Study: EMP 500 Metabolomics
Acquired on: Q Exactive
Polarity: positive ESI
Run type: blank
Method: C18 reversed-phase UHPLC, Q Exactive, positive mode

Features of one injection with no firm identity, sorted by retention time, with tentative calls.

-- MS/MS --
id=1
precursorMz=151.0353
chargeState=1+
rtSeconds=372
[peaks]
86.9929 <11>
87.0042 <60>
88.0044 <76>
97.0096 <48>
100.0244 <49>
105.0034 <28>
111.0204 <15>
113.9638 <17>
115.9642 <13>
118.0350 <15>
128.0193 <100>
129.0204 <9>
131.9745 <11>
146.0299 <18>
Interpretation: Reads as magnesium adduct ion (MgC5H7N2O2+). Estimated probability 0.64.

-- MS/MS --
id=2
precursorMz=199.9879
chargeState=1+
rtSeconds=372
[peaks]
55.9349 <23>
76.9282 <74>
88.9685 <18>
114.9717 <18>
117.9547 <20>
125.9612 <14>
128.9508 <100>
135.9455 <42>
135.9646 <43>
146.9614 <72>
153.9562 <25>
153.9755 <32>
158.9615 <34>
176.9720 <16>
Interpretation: Reads as inorganic or metal-containing ion. Estimated probability 0.80.

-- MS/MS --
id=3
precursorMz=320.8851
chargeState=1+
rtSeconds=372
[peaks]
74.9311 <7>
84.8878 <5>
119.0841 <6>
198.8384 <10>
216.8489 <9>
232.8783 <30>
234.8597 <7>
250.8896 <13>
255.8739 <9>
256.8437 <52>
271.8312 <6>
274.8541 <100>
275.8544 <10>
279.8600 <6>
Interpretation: Reads as inorganic or metal-containing ion. Estimated probability 0.80.

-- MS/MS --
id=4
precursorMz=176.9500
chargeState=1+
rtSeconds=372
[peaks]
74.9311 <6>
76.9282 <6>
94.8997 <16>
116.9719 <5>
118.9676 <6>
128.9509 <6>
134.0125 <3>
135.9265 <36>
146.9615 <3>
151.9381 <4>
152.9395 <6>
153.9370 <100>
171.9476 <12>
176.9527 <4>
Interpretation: Reads as inorganic or metal-containing ion. Estimated probability 0.80.

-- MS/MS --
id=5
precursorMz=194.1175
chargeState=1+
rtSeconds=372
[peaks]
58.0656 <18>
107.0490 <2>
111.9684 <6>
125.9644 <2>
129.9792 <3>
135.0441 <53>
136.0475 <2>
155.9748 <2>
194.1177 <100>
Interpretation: Ion C11H16NO2+, likely [M+H]+ of C11H15NO2; structure open. A better scan would help confirm this. Estimated probability 0.83.
Assigned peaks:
58.0656 C3H8N+
107.0490 C7H7O+ loss of C4H9NO
135.0441 C8H7O2+ loss of C3H9N
194.1177 precursor

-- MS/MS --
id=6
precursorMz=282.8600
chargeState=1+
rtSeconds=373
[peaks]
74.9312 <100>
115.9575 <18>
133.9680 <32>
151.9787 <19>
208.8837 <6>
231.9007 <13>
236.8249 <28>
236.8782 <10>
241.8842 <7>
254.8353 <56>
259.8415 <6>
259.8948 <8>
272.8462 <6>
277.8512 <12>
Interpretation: Reads as inorganic or metal-containing ion. Estimated probability 0.80.

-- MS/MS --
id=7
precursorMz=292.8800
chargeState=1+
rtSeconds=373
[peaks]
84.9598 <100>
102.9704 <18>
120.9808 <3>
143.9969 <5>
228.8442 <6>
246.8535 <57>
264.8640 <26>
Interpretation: Reads as inorganic or metal-containing ion. Estimated probability 0.80.

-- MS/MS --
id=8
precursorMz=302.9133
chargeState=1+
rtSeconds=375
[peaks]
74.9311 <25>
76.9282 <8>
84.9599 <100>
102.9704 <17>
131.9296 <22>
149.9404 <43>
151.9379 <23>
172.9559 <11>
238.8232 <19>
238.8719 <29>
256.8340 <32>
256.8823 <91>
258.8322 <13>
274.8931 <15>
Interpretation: Reads as inorganic or metal-containing ion. Estimated probability 0.80.

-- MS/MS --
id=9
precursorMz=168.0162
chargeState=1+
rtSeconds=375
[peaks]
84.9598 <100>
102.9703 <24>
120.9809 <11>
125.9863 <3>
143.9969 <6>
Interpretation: Reads as inorganic or metal-containing ion. Estimated probability 0.80.

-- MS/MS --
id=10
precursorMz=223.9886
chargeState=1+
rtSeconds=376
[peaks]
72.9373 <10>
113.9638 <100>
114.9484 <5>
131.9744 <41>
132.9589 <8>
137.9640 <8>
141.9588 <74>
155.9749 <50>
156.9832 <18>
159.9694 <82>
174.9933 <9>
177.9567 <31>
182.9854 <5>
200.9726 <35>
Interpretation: Reads as inorganic or metal-containing ion. Estimated probability 0.80.

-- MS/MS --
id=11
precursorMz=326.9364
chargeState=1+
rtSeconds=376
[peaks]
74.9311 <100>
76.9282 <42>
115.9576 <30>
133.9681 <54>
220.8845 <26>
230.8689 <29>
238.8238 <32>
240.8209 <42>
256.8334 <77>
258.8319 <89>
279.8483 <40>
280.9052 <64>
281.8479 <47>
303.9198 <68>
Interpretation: Reads as inorganic or metal-containing ion. Estimated probability 0.65.

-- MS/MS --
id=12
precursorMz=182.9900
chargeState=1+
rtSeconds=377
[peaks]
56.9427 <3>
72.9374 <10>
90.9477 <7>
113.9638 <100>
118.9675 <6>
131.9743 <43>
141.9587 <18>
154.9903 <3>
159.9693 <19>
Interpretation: Reads as inorganic or metal-containing ion. Estimated probability 0.80.

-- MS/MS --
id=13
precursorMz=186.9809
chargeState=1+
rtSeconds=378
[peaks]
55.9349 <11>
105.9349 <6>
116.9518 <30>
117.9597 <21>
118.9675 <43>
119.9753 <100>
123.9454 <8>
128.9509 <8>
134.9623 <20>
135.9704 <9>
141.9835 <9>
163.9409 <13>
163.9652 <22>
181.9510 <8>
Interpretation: Reads as inorganic or metal-containing ion. Estimated probability 0.80.

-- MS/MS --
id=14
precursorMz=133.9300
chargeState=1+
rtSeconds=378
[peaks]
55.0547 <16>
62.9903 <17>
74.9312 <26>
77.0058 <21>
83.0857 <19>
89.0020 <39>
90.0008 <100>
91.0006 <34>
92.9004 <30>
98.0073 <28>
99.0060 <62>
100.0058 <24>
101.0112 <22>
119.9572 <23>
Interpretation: Reads as inorganic or metal-containing ion. Estimated probability 0.80.

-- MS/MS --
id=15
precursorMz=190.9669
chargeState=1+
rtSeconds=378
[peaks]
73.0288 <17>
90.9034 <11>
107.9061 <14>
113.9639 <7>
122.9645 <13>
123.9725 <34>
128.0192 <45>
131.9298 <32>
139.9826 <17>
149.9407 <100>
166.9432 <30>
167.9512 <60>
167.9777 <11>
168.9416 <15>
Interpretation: Reads as inorganic or metal-containing ion. Estimated probability 0.80.

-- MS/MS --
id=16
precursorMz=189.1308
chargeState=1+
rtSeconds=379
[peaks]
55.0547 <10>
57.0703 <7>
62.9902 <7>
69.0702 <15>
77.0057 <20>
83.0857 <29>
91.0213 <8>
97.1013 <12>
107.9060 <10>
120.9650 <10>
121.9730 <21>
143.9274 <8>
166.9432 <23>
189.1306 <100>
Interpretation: Ion C10H21OS+, likely [M+H]+ of C10H20OS; structure open. Estimated probability 0.70.
Assigned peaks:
55.0547 C4H7+
57.0703 C4H9+
62.9902 CH3OS+
69.0702 C5H9+
77.0057 C2H5OS+
83.0857 C6H11+
91.0213 C3H7OS+ loss of C7H14
97.1013 C7H13+ loss of C3H8OS
189.1306 precursor

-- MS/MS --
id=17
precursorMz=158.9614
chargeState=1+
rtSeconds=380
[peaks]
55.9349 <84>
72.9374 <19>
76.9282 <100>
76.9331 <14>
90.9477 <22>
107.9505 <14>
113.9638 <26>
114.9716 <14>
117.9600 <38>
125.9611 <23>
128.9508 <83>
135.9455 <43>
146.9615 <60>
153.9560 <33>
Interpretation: Reads as inorganic or metal-containing ion. Estimated probability 0.80.

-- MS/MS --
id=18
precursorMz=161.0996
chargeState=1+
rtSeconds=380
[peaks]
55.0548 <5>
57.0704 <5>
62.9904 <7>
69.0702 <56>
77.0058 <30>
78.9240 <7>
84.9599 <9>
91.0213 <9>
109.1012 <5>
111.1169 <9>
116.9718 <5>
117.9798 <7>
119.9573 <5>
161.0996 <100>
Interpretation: Ion C8H17OS+, likely [M+H]+ of C8H16OS; structure open. Estimated probability 0.78.
Assigned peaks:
55.0548 C4H7+
57.0704 C4H9+
62.9904 CH3OS+ loss of C7H14
69.0702 C5H9+ loss of C3H8OS
77.0058 C2H5OS+ loss of C6H12
91.0213 C3H7OS+ loss of C5H10
109.1012 C8H13+ loss of H4OS
111.1169 C8H15+ loss of H2OS
161.0996 precursor
Candidates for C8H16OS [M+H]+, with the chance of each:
1-sulfinyloctane, CCCCCCCC=S=O 0.24
something else 0.76

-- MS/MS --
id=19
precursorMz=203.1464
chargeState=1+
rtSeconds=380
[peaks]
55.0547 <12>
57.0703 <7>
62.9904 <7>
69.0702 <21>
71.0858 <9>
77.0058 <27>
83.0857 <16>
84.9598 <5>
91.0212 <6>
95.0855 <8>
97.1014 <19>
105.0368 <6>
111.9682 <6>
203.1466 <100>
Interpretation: Ion C11H23OS+, likely [M+H]+ of C11H22OS; structure open. Estimated probability 0.75.
Assigned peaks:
55.0547 C4H7+
57.0703 C4H9+
62.9904 CH3OS+
69.0702 C5H9+
71.0858 C5H11+
77.0058 C2H5OS+
83.0857 C6H11+
91.0212 C3H7OS+
95.0855 C7H11+
97.1014 C7H13+
105.0368 C4H9OS+ loss of C7H14
203.1466 precursor

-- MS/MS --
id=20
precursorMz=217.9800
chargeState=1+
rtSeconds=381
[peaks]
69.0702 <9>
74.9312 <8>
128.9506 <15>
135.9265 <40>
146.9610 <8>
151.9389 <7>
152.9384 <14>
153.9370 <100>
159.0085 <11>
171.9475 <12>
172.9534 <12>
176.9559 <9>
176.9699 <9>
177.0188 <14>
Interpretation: Reads as inorganic or metal-containing ion. Estimated probability 0.80.

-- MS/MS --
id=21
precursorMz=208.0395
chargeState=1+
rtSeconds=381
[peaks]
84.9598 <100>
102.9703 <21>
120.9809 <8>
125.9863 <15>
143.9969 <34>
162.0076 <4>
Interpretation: Reads as calcium adduct ion (CaC7H10N3O2+). Estimated probability 0.80.

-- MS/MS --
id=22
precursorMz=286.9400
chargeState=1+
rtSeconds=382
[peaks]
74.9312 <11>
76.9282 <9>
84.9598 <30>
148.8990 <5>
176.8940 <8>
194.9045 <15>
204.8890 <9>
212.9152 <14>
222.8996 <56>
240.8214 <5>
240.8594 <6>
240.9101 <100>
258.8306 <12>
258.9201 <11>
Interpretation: Reads as inorganic or metal-containing ion. Estimated probability 0.80.

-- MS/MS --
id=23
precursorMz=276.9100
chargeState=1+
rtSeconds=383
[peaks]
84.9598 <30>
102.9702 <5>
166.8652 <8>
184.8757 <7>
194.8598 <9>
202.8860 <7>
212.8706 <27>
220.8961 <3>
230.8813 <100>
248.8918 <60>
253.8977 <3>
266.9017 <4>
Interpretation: Reads as inorganic or metal-containing ion. Estimated probability 0.80.

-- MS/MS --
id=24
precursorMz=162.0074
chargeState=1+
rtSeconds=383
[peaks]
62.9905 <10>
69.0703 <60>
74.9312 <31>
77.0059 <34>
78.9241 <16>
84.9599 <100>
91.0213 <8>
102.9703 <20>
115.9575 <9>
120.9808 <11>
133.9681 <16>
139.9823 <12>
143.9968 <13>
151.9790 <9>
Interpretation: Reads as metal adduct ion. Estimated probability 0.58.

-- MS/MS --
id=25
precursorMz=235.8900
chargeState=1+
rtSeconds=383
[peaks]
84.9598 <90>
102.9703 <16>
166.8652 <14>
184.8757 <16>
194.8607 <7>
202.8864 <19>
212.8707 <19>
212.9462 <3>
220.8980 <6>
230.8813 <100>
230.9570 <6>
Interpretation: Reads as inorganic or metal-containing ion. Estimated probability 0.80.

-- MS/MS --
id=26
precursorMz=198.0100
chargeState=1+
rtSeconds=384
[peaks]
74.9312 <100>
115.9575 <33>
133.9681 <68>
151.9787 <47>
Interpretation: Reads as inorganic or metal-containing ion. Estimated probability 0.80.

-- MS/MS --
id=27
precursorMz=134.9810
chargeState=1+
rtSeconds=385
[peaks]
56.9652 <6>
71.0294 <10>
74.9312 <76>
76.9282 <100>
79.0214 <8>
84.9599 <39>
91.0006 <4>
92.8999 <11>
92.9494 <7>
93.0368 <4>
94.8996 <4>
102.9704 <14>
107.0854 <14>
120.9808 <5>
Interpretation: Reads as inorganic or metal-containing ion. Estimated probability 0.80.

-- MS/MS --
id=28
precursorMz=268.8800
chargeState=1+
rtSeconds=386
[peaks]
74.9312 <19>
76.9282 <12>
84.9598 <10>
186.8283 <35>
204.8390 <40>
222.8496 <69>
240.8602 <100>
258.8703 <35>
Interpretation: Reads as inorganic or metal-containing ion. Estimated probability 0.80.

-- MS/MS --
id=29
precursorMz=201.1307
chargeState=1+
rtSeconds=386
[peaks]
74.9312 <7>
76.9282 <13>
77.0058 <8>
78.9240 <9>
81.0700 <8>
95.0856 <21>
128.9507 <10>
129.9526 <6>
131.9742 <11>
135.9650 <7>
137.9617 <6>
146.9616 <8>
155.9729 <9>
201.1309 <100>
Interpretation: Ion formula probably C11H21OS+.
